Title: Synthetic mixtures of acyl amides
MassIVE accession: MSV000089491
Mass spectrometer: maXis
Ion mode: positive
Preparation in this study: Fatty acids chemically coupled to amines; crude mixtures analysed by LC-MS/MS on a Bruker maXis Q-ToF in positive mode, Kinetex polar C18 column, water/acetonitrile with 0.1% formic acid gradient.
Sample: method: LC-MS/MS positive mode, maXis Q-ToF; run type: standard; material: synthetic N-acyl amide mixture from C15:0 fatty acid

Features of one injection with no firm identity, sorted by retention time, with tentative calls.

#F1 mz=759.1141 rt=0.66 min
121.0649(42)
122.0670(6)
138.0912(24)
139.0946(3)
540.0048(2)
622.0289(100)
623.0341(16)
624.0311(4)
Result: Small ions: 138.0912 C8H12NO+, 121.0649 C8H9O+.

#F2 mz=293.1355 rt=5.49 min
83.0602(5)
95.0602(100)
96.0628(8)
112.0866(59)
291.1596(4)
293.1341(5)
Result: Small ions: 112.0866 C5H10N3+, 95.0602 C5H7N2+.

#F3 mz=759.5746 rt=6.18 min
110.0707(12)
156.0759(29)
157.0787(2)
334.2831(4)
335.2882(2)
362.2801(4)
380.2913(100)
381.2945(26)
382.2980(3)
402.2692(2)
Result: C42H75N6O6+; most likely C21H37N3O3 as [2M+H]+. No structure assigned. Likely class: Carboxylic acids and derivatives. Another ion of the same compound would help confirm this. Confidence 0.85.
Peaks:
- 110.0707: C5H8N3+
- 156.0759: C6H10N3O2+
- 362.2801: C21H36N3O2+

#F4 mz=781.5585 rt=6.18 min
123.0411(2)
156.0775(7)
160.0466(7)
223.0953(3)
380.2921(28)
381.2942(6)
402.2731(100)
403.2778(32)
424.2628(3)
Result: C42H74N6NaO6+; most likely C21H37N3O3 as [2M+Na]+. No structure assigned. Likely class: Carboxylic acids and derivatives. Another ion of the same compound would help confirm this. Confidence 0.88.
Peaks:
- 156.0775: C9H11NNa+
- 380.2921: C24H39NNaO+

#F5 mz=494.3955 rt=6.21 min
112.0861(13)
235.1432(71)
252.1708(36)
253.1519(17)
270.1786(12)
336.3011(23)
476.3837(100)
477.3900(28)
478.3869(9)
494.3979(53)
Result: Precursor loses H2O to 476.3837. Ranked ion formulas (unconfirmed): C28H52N3O4+ 0.79. Top candidate: [M+H]+ of C28H51N3O4. Assuming C28H52N3O4+: fragment formulas: 476.3837 C28H50N3O3+, 252.1708 C13H22N3O2+, 235.1432 C13H19N2O2+, 112.0861 C5H10N3+.

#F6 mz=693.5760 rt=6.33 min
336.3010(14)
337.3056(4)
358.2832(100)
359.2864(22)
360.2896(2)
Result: C40H74N6NaO2+; most likely C20H37N3O as [2M+Na]+. No structure assigned. Likely class: Fatty Acyls. Another ion of the same compound would help confirm this. Confidence 0.86.
Peaks:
- 336.3010: C20H38N3O+

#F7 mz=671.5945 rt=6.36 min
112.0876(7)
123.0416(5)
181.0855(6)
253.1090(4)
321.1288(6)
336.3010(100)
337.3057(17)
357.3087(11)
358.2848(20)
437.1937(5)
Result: Best ion formula, uncertain: C40H75N6O2+. Another ion of the same compound would help confirm this. Confidence 0.73.
Peaks:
- 336.3010: C20H38N3O+
- 358.2848: C22H36N3O+

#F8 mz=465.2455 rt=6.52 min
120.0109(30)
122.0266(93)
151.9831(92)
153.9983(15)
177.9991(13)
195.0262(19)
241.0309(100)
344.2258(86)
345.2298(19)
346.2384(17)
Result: C21H41N2O5S2+; most likely C21H40N2O5S2 as [M+H]+. No structure assigned. Likely class: Carboxylic acids and derivatives. Confidence 0.97.
Peaks:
- 120.0109: C3H6NO2S+
- 122.0266: C3H8NO2S+
- 151.9831: C3H6NO2S2+
- 153.9983: C3H8NO2S2+
- 177.9991: C5H8NO2S2+
- 195.0262: C13H7S+
Ranked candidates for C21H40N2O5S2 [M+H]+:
- CCCCCCCCCCCCCCC(=O)NC(CSSCC(N)C(=O)O)C(=O)O: 45%
- none of these: 55%

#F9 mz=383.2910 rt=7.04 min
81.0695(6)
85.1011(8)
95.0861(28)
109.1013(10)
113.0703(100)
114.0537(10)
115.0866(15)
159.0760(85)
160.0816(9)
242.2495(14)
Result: A weak lead: FA 16:1 amide of glutamine, C21H38N2O4, [M+H]+. A better scan would help confirm this. Confidence 0.55.
Peaks:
- 81.0695: C6H9+
- 85.1011: C6H13+
- 95.0861: C7H11+
- 109.1013: C8H13+
- 113.0703: C5H9N2O+
- 114.0537: C5H8NO2+
- 115.0866: C5H11N2O+
- 159.0760: C6H11N2O3+

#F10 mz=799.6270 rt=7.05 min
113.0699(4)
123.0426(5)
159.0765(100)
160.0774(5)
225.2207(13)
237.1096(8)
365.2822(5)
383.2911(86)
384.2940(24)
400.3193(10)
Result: C42H83N6O8+; most likely C21H41N3O4 as [2M+H]+. No structure assigned. Another ion of the same compound would help confirm this. Confidence 0.80.
Peaks:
- 113.0699: C5H9N2O+
- 159.0765: C6H11N2O3+
- 225.2207: C15H29O+
- 365.2822: C26H37O+
- 383.2911: C22H35N6+
- 400.3193: C26H42NO2+

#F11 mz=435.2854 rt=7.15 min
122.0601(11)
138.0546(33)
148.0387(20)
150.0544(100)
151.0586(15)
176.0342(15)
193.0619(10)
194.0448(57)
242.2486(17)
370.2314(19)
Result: Best ion formula, uncertain: C24H39N2O5+. Confidence 0.74.
Peaks:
- 122.0601: C7H8NO+
- 138.0546: C7H8NO2+
- 148.0387: C8H6NO2+
- 150.0544: C8H8NO2+
- 176.0342: C9H6NO3+
- 194.0448: C9H8NO4+

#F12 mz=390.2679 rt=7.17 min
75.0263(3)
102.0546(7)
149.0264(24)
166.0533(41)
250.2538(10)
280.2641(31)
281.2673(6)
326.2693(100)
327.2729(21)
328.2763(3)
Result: C20H40NO4S+; most likely C20H39NO4S as [M+H]+. No structure assigned.

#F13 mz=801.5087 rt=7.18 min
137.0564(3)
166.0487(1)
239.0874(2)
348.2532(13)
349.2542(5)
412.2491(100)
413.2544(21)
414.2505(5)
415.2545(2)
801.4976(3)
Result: C40H78N2NaO8S2+; most likely C20H39NO4S as [2M+Na]+. No structure assigned. Likely class: Carboxylic acids and derivatives. Another ion of the same compound would help confirm this. Confidence 0.88.
Peaks:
- 348.2532: C21H34NO3+
- 412.2491: C20H39NNaO4S+
- 414.2505: C18H40NO7S+

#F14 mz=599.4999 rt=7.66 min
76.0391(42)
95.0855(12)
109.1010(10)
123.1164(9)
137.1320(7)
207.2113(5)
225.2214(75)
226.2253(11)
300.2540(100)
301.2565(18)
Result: Best ion formula, uncertain: C34H67N2O6+. Another ion of the same compound would help confirm this.

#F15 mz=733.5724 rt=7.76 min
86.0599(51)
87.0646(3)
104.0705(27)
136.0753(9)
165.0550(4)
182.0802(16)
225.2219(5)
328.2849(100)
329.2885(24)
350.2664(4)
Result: Small ions: 136.0753 C8H10NO+, 104.0705 C4H10NO2+, 86.0599 C4H8NO+.

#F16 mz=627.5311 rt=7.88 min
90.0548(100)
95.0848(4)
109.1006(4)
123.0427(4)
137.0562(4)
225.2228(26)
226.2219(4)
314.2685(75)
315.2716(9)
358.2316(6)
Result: Composition C36H71N2O6+; not identified further. A better scan would help confirm this. Confidence 0.95.
Peaks:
- 90.0548: C3H8NO2+
- 95.0848: C7H11+
- 109.1006: C8H13+
- 137.0562: C3H9N2O4+
- 314.2685: C18H36NO3+

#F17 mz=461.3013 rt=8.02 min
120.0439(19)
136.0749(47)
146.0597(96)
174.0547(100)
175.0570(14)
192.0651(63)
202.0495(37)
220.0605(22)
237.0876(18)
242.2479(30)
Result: Small ions: 136.0749 C8H10NO+. Possible markers: 136.0749 (tyrosine immonium).

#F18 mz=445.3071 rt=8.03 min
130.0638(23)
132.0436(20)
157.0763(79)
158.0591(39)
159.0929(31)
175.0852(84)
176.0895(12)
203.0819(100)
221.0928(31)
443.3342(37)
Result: Best ion formula, uncertain: C26H41N2O4+. Confidence 0.66.
Peaks:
- 130.0638: C9H8N+
- 132.0436: C8H6NO+
- 157.0763: C10H9N2+
- 158.0591: C10H8NO+
- 175.0852: C10H11N2O+
- 203.0819: C11H11N2O2+

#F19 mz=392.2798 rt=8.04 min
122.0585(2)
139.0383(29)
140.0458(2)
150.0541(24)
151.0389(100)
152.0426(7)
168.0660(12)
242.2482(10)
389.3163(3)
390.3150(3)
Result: Ranked ion formulas (unconfirmed): C23H38NO4+ 0.87. Top candidate: [M+H]+ of C23H37NO4. Assuming C23H38NO4+: peaks explained: 242.2482 C15H32NO+, 168.0660 C8H10NO3+, 151.0389 C8H7O3+, 150.0541 C8H8NO2+, 139.0383 C7H7O3+.

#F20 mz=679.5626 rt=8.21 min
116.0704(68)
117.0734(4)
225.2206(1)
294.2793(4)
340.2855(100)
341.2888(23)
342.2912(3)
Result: Composition C40H75N2O6+; not identified further. A better scan would help confirm this. Confidence 0.92.
Peaks:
- 116.0704: C5H10NO2+
- 340.2855: C23H36N2+•

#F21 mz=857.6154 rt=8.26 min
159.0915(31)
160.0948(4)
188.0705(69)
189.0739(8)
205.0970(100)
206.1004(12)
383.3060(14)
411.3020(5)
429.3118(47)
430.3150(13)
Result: C52H81N4O6+; most likely C26H40N2O3 as [2M+H]+. No structure assigned. Another ion of the same compound would help confirm this. Confidence 0.79.
Peaks:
- 159.0915: C10H11N2+
- 188.0705: C11H10NO2+
- 205.0970: C11H13N2O2+
- 383.3060: C25H39N2O+
- 429.3118: C29H39N3+•

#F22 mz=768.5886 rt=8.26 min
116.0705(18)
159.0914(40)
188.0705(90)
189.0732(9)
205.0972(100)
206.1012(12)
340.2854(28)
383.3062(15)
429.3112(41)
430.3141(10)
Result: Small ions: 159.0914 C10H11N2+, 116.0705 C5H10NO2+. Possible markers: 159.0914 (tryptophan immonium).

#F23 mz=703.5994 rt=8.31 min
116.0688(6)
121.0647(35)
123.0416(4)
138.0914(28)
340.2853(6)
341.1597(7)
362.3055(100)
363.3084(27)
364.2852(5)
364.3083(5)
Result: Small ions: 138.0914 C8H12NO+, 121.0647 C8H9O+.

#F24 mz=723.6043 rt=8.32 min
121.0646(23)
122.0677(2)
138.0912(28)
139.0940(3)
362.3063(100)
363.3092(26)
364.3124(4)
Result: The ion at 362.3063 would be the monomer if this is a proton-bound dimer. Small ions: 138.0912 C8H12NO+, 121.0646 C8H9O+.

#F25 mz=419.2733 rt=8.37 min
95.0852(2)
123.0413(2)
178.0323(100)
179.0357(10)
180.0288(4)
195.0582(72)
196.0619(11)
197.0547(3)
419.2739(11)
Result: Ranked ion formulas (unconfirmed): C24H39N2O2S+ 0.25.

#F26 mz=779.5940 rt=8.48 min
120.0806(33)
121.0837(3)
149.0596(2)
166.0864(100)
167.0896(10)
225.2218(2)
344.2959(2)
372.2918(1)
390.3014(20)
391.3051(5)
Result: [2M+H]+ of C24H39NO3; probably Phe-C15:0, CCCCCCCCCCCCCCC(=O)NC(Cc1ccccc1)C(=O)O or a near isomer. Likely class: Carboxylic acids and derivatives. Another ion of the same compound would help confirm this. Confidence 0.74.
Peaks:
- 120.0806: C8H10N+
- 166.0864: C9H12NO2+
- 390.3014: C27H38N2+•

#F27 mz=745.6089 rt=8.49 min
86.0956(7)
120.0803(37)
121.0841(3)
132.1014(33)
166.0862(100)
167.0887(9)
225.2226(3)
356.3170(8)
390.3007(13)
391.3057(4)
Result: Small ions: 166.0862 C9H12NO2+, 132.1014 C6H14NO2+, 120.0803 C8H10N+. Possible markers: 120.0803 (phenylalanine immonium).

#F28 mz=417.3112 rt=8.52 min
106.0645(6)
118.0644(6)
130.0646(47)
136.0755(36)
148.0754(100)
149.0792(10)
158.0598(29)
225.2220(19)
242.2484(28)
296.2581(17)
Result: Best ion formula, uncertain: C25H41N2O3+. Confidence 0.84.
Peaks:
- 106.0645: C7H8N+
- 118.0644: C8H8N+
- 130.0646: C9H8N+
- 136.0755: C8H10NO+
- 148.0754: C9H10NO+
- 158.0598: C10H8NO+
- 296.2581: C18H34NO2+

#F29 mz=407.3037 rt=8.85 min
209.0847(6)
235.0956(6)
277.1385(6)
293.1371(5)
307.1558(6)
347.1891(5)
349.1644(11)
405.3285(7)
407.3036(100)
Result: Composition C25H40N2NaO+; not identified further. Another ion of the same compound would help confirm this.

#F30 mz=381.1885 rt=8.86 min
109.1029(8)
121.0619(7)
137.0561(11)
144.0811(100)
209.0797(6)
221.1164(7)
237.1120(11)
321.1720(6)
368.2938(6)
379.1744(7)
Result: Not annotated.
